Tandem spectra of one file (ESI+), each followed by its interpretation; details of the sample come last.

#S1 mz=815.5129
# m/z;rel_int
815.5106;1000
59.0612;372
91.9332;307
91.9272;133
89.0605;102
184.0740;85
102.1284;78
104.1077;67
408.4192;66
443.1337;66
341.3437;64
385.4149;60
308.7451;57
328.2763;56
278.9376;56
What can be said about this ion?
Composition C41H76NaO14+; not identified further. This ion alone may not settle the call. tR 3.0 min.

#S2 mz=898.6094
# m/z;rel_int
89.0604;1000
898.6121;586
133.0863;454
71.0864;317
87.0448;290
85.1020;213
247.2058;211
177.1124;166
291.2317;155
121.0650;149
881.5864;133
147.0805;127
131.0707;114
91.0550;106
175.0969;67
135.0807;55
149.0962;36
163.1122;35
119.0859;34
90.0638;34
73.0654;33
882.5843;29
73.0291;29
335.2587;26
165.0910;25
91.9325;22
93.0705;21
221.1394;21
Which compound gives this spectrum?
[M+NH4]+ of C45H84O16; a weak lead is CCCCCCCCCc1ccc(OCCOCCOCCOCCOCCOCCOCCOCCOCCOCCOCCOCCOCCOCCOCCO)cc1 or something close to it. tR 3.0 min.
Peaks:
898.6121 C45H88NO16+ precursor
881.5864 C45H85O16+ (NH3 lost)
291.2317 C19H31O2+
247.2058 C17H27O+
177.1124 C8H17O4+
175.0969 C8H15O4+
147.0805 C10H11O+
135.0807 C9H11O+
133.0863 C6H13O3+
131.0707 C6H11O3+
121.0650 C8H9O+
91.0550 C7H7+
89.0604 C4H9O2+
87.0448 C4H7O2+
85.1020 C6H13+
71.0864 C5H11+
Structure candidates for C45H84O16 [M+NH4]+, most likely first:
39% CCCCCCCCCc1ccc(OCCOCCOCCOCCOCCOCCOCCOCCOCCOCCOCCOCCOCCOCCOCCO)cc1
4% CCC(C)CCC(CC)c1ccc(OCCOCCOCCOCCOCCOCCOCCOCCOCCOCCOCCOCCOCCOCCOCCO)cc1
57% something else

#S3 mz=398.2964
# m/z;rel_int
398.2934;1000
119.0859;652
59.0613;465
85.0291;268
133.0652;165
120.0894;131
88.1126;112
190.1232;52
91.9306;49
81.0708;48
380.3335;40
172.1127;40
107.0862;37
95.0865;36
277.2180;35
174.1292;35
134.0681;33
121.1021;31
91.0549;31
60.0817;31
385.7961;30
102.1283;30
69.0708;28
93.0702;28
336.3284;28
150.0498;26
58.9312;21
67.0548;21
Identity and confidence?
Small ions: 174.1292 C12H16N+, 107.0862 C8H11+, 95.0865 C7H11+, 88.1126 C5H14N+, 85.0291 C4H5O2+, 81.0708 C6H9+, 59.0613 C2H7N2+. Commonly read as 85.0291 (the acylcarnitine marker), though other structures fit. tR 3.0 min.

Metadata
Organism or sample type: Homo sapiens
Mass spectrometer: Q-Exactive
Preparation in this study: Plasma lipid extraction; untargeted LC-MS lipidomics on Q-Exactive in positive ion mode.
Method: positive mode LC-MS, Q-Exactive
Material: plasma
Clinical group: normal control
Project: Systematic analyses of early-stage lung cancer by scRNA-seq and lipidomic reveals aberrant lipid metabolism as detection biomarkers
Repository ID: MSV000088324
